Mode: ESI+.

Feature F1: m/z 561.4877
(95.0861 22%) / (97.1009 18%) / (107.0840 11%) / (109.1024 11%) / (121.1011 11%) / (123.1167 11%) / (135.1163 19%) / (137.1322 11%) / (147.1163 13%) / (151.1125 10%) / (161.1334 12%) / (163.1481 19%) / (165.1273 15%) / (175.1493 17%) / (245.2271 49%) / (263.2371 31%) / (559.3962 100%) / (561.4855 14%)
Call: Ion formula C36H65O4+; adduct and structure open. Likely class: Fatty Acyls. Estimated probability 1.00. Eluted at 8.6 min.
Peak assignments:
  95.0861: C7H11+
  97.1009: C7H13+
  121.1011: C9H13+
  123.1167: C9H15+
  135.1163: C10H15+
  137.1322: C10H17+
  147.1163: C11H15+
  151.1125: C10H15O+
  161.1334: C12H17+
  163.1481: C12H19+
  165.1273: C11H17O+
  175.1493: C13H19+
  245.2271: C18H29+
  263.2371: C18H31O+
  561.4855: C36H65O4+ (precursor)

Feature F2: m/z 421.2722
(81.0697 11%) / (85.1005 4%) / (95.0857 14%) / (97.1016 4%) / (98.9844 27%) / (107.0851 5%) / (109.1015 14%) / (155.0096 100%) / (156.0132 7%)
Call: Ion C21H42O6P+, likely [M+H]+ of C21H41O6P; structure open. Estimated probability 0.74. Eluted at 9.0 min.
Peak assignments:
  81.0697: C6H9+
  85.1005: C6H13+
  95.0857: C7H11+
  97.1016: C7H13+
  98.9844: H4O4P+
  107.0851: C8H11+
  109.1015: C8H13+
  155.0096: C3H8O5P+

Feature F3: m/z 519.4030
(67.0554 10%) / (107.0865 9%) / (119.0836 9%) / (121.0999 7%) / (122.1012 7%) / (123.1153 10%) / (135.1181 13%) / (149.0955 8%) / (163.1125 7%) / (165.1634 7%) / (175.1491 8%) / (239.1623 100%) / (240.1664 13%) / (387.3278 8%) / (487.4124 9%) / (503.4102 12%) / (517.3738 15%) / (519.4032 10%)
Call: Low-mass fragments fit 165.1634 C12H21+, 163.1125 C11H15O+. Eluted at 9.6 min.

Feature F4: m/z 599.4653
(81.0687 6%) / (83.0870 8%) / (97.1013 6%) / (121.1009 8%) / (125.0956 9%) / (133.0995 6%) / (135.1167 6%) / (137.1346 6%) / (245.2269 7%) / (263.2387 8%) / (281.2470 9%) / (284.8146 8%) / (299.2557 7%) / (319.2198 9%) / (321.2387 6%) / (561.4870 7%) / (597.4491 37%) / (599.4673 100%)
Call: Low-mass fragments fit 135.1167 C10H15+, 121.1009 C9H13+, 97.1013 C7H13+. Eluted at 10.0 min.

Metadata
Organism: Homo sapiens
MS platform: maXis
Clinical group: HIV-, Lifetime MDD
Material: blood plasma
Dataset: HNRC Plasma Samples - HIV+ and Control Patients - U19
